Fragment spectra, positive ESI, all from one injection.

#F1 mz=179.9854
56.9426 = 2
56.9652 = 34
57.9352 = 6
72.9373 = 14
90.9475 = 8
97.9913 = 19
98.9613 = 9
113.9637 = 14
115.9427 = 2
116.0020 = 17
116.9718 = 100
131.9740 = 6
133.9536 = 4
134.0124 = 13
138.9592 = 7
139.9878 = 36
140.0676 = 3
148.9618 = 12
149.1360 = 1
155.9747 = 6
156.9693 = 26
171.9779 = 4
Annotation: Likely inorganic or metal-containing ion. Observed at 7.5 min.

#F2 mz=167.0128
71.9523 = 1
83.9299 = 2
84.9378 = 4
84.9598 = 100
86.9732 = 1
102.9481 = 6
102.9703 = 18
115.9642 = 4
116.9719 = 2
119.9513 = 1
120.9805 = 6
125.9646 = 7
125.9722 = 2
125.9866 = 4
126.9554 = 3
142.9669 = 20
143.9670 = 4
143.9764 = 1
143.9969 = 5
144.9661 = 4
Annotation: Likely inorganic or metal-containing ion. Observed at 7.4 min.

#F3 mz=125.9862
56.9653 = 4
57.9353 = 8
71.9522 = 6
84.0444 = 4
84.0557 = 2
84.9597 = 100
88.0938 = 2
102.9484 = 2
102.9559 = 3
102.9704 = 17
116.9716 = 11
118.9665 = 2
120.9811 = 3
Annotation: Likely inorganic or metal-containing ion. Observed at 7.7 min.

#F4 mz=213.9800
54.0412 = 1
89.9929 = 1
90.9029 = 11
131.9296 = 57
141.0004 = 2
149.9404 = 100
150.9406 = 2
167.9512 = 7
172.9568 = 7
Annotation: Likely inorganic or metal-containing ion. Observed at 7.6 min.

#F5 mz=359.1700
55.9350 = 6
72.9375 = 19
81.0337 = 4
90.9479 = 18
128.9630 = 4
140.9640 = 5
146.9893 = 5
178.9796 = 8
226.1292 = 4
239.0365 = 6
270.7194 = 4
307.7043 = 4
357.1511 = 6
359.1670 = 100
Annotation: Likely iron adduct ion: FeC17H35O2S+. A better scan would help confirm this. Observed at 7.8 min.

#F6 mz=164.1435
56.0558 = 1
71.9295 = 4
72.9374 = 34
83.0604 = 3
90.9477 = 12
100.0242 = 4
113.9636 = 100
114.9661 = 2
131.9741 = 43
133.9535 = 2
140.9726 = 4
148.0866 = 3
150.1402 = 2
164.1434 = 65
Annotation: Likely inorganic or metal-containing ion. Observed at 7.4 min.

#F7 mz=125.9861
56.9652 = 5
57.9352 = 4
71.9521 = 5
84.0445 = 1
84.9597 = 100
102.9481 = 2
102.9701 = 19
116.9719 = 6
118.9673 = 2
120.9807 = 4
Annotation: Likely inorganic or metal-containing ion. Observed at 7.3 min.

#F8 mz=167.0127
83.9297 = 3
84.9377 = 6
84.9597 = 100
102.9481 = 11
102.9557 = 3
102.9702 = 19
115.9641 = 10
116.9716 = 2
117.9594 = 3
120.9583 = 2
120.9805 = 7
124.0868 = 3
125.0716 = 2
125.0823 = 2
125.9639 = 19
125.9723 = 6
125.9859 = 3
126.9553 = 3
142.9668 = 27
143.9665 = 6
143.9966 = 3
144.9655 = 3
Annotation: Likely inorganic or metal-containing ion. Observed at 7.7 min.

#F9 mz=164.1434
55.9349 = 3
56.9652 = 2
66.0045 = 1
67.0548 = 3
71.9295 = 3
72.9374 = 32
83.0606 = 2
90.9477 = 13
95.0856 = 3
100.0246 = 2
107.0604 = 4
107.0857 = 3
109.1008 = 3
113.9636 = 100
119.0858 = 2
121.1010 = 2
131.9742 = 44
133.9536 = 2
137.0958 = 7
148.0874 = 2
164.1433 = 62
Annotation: Likely inorganic or metal-containing ion. Observed at 7.9 min.

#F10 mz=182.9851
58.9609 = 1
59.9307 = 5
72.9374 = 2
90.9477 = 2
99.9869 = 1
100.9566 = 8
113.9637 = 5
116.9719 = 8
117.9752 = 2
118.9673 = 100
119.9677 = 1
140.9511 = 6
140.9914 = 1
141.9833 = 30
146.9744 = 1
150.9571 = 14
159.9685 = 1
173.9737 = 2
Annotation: Likely inorganic or metal-containing ion. Observed at 7.4 min.

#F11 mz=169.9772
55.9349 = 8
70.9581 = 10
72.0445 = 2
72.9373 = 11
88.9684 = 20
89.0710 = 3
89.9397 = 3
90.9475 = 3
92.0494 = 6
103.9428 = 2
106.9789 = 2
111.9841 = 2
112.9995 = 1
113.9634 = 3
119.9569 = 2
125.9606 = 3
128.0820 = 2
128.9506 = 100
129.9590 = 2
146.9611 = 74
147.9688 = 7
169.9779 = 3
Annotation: Likely inorganic or metal-containing ion. Observed at 7.8 min.

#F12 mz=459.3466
69.0703 = 5 "C5H9+"
81.0701 = 4 "C6H9+"
83.0860 = 4 "C6H11+"
95.0858 = 13 "C7H11+"
109.1012 = 5 "C8H13+"
115.9995 = 3
135.1165 = 4
149.0967 = 14 "C10H13O+"
163.1123 = 6 "C11H15O+"
165.0910 = 100 "C10H13O2+"
166.0953 = 4
177.0920 = 5
191.1071 = 5 "C12H15O2+"
205.1223 = 14 "C13H17O2+"
219.1381 = 4 "C14H19O2+"
420.3647 = 4
441.3367 = 6 "C29H45O3+ (loss of H2O)"
Annotation: C29H47O4+; most likely C29H46O4 as [M+H]+. No structure assigned. Class: Prenol lipids. Observed at 7.8 min.
Structure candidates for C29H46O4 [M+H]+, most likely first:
9% CC(=CCCC(C)CCCC(C)CCCC1(C)CCc2c(C)c(O)c(C)c(C)c2O1)C(=O)O (in silico)
7% Cc1c(C)c2c(c(C=O)c1O)CCC(C)(C(=O)CCC(C)CCCC(C)CCCC(C)C)O2
4% Cc1c(C)c2c(c(C)c1OCCCCC(=O)O)CCC(C)(C=CCC(C)CCCC(C)C)O2
80% not listed

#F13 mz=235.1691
57.9140 = 5
95.0854 = 9 "C7H11+ (loss of C8H12O2)"
119.0853 = 14 "C9H11+ (loss of C6H12O2)"
120.0893 = 7
133.1011 = 9 "C10H13+ (loss of C5H10O2)"
189.1638 = 100 "C14H21+ (loss of CH2O2)"
193.7693 = 7
200.2478 = 8
207.1737 = 8 "C14H23O+ (loss of CO)"
235.1688 = 14 "C15H23O2+ (precursor)"
Annotation: C15H23O2+; most likely C15H22O2 as [M+H]+. No structure assigned. Observed at 7.7 min.

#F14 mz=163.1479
69.0701 = 13 "C5H9+ (loss of C7H10)"
72.9373 = 27
79.0543 = 7 "C6H7+ (loss of C6H12)"
81.0701 = 13 "C6H9+ (loss of C6H10)"
83.0857 = 3
89.9397 = 2
90.9477 = 10
93.0698 = 26 "C7H9+ (loss of C5H10)"
95.0854 = 11 "C7H11+ (loss of C5H8)"
100.0245 = 2
105.0335 = 3
107.0854 = 63 "C8H11+ (loss of C4H8)"
113.9636 = 100
120.1163 = 2
121.1009 = 22 "C9H13+ (loss of C3H6)"
131.9740 = 34
133.9531 = 2
135.1170 = 15 "C10H15+ (loss of C2H4)"
140.9723 = 4
147.1567 = 2
154.9910 = 3
163.1481 = 100 "C12H19+ (precursor)"
Annotation: The ion is C12H19+. A better scan would help confirm this. Observed at 7.7 min.

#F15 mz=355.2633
81.0703 = 6 "C6H9+"
85.9992 = 6
95.0161 = 7
100.0758 = 15
117.0730 = 9
121.1004 = 7 "C9H13+"
133.1010 = 8 "C10H13+"
145.1018 = 10 "C11H13+"
147.1173 = 6 "C11H15+"
159.1169 = 10 "C12H15+ (loss of C12H20O2)"
227.1420 = 10 "C16H19O+ (loss of C8H16O)"
246.9495 = 7
319.2408 = 8 "C24H31+ (loss of 2 H2O)"
355.2618 = 100 "C24H35O2+ (precursor)"
Annotation: The ion is C24H35O2+. A better scan would help confirm this. Observed at 7.4 min.
Structure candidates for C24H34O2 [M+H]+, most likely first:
12% C=CC1(C)CC=C2C(CCC3C(C)(C=CC=CC(=O)O)CCCC23C)C1
6% CC1(C)CCCC2(C)C3CCC4(C)C5=C(CCC4C3=CCC12)COC5=O
82% not listed

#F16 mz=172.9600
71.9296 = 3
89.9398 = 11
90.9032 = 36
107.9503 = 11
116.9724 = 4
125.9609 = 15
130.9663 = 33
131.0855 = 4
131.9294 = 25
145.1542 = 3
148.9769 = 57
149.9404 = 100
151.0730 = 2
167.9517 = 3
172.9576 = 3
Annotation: Likely inorganic or metal-containing ion. Observed at 7.6 min.

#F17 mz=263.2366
57.0704 = 6 "C4H9+"
67.0546 = 24 "C5H7+ (loss of C13H24O)"
81.0700 = 41 "C6H9+ (loss of C12H22O)"
83.0857 = 6 "C6H11+ (loss of C12H20O)"
91.0542 = 6 "C7H7+ (loss of C11H24O)"
93.0698 = 17 "C7H9+ (loss of C11H22O)"
95.0854 = 49 "C7H11+ (loss of C11H20O)"
105.0698 = 8 "C8H9+ (loss of C10H22O)"
109.1013 = 36 "C8H13+ (loss of C10H18O)"
119.0852 = 6 "C9H11+ (loss of C9H20O)"
121.1012 = 15 "C9H13+ (loss of C9H18O)"
123.1167 = 14 "C9H15+ (loss of C9H16O)"
133.1013 = 7 "C10H13+ (loss of C8H18O)"
137.1323 = 5 "C10H17+ (loss of C8H14O)"
147.1168 = 15 "C11H15+ (loss of C7H16O)"
149.1323 = 7 "C11H17+ (loss of C7H14O)"
161.1324 = 11 "C12H17+ (loss of C6H14O)"
163.1480 = 7 "C12H19+ (loss of C6H12O)"
175.1482 = 7 "C13H19+ (loss of C5H12O)"
245.2258 = 38 "C18H29+ (loss of H2O)"
246.2293 = 6
263.2363 = 100 "C18H31O+ (precursor)"
Annotation: The ion is C18H31O+. Class: Fatty Acyls. Observed at 7.8 min.

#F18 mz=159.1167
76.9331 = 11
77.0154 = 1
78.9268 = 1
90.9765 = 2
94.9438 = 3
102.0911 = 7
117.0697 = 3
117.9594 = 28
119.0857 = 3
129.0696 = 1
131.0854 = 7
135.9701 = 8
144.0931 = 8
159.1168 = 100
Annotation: The ion is C12H15+. Possibly formed in the source. Observed at 7.5 min.

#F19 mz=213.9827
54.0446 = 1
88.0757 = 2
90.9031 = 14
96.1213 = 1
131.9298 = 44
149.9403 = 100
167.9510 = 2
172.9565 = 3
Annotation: Likely inorganic or metal-containing ion. Observed at 7.3 min.

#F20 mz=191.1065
69.0702 = 9 "C5H9+ (loss of C7H6O2)"
81.0700 = 6 "C6H9+ (loss of C6H6O2)"
83.0854 = 8 "C6H11+ (loss of C6H4O2)"
93.0700 = 15 "C7H9+ (loss of C5H6O2)"
95.0855 = 51 "C7H11+ (loss of C5H4O2)"
107.0855 = 27 "C8H11+ (loss of C4H4O2)"
109.1014 = 22 "C8H13+ (loss of C4H2O2)"
120.0888 = 4
121.1010 = 58 "C9H13+ (loss of C3H2O2)"
135.0802 = 9 "C9H11O+ (loss of C3H4O)"
135.1167 = 50 "C10H15+ (loss of C2O2)"
148.1117 = 9
149.0229 = 6
149.1332 = 8
150.0270 = 4
163.1120 = 9 "C11H15O+ (loss of CO)"
173.0963 = 9 "C12H13O+ (loss of H2O)"
176.0827 = 5
191.1064 = 100 "C12H15O2+ (precursor)"
Annotation: The ion is C12H15O2+. A better scan would help confirm this. Observed at 7.6 min.

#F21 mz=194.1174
58.0656 = 19 "C3H8N+ (loss of C8H8O2)"
70.9421 = 2
70.9582 = 1
71.9404 = 2
71.9521 = 14
72.9372 = 1
107.0488 = 4 "C7H7O+ (loss of C4H9NO)"
111.9683 = 12
112.9667 = 5
112.9783 = 5
113.9638 = 1
129.9791 = 7
130.9676 = 3
130.9771 = 2
130.9887 = 6
135.0440 = 63 "C8H7O2+ (loss of C3H9N)"
136.0475 = 3
148.9772 = 8
194.1175 = 100 "C11H16NO2+ (precursor)"
Annotation: C11H16NO2+; most likely C11H16NO2 as [M]+. No structure assigned. Observed at 7.3 min.
Structure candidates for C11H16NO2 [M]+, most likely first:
53% (4-carboxyphenyl)methyl-trimethylazanium, C[N+](C)(C)Cc1ccc(C(=O)O)cc1
47% not listed

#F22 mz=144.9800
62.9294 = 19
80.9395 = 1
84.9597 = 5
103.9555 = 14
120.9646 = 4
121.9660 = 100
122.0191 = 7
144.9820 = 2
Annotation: Likely inorganic or metal-containing ion. Observed at 7.3 min.

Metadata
Organism: Rattus
Acquired on: Q Exactive
Preparation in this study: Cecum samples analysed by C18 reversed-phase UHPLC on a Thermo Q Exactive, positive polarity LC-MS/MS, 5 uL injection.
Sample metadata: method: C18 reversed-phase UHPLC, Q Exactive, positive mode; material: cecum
Dataset: SEED - Rat Cecum
Keywords: SEED, CMI, rat, cecum
